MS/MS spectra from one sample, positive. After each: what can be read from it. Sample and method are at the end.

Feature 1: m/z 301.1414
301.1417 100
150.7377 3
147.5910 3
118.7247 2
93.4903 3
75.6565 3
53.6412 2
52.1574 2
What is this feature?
Composition C16H22NaO4+; not identified further. This ion alone may not settle the call.

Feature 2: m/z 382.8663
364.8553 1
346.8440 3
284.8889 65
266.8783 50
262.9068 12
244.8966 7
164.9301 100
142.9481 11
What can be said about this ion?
Likely inorganic or metal-containing ion. Estimated probability 0.80.

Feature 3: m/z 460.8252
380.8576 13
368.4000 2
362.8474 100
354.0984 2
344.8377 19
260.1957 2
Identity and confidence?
Likely inorganic or metal-containing ion. Estimated probability 0.80.

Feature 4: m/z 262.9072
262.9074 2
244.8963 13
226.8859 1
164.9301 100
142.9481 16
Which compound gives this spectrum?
Likely inorganic or metal-containing ion. Estimated probability 0.80.

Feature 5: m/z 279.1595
209.0813 3
205.0871 1
191.0703 1
180.9044 7
167.0345 1
149.0235 100 C8H5O3+
57.0703 4
Identity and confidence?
Tentatively Dibutyl phthalate, CCCCOC(=O)c1ccccc1C(=O)OCCCC or a related isomer (C16H22O4, [M+H]+). Likely class: Benzene and substituted derivatives. Estimated probability 0.67.
Candidates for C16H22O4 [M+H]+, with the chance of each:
- Dibutyl phthalate, CCCCOC(=O)c1ccccc1C(=O)OCCCC: 67%
- Diisobutyl phthalate, CC(C)COC(=O)c1ccccc1C(=O)OCC(C)C: 9%
- none of these: 24%

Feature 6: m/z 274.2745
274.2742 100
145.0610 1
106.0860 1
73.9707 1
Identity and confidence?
Composition C16H36NO2+; not identified further.

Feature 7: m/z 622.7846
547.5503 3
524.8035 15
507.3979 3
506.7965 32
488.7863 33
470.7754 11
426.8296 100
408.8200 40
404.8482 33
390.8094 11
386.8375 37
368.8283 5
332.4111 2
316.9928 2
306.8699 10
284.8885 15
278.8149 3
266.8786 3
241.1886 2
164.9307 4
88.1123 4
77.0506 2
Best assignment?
Likely inorganic or metal-containing ion. Estimated probability 0.80.

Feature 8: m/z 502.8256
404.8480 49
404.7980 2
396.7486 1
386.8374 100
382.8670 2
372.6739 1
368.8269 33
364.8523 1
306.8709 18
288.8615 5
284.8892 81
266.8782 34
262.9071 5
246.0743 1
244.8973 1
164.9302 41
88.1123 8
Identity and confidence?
Likely inorganic or metal-containing ion. Estimated probability 0.80.

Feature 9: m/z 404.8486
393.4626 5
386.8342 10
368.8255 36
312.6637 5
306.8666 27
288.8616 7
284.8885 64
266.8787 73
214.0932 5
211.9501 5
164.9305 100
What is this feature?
Likely inorganic or metal-containing ion. Estimated probability 0.80.

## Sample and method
Source: Homo sapiens
MS platform: Thermo Q Exactive Orbitrap
Sample: extract: butanol-methanol 1:1; material: prostate cancer cells; strain: 22Rv1; genotype: THEM6 knockout 1 (CRISPR); chromatography: Reversed phase; Acquity CSH C18 (100 x 2.1mm, 1.7um); condition: 22rv1_T6_KO1
Project: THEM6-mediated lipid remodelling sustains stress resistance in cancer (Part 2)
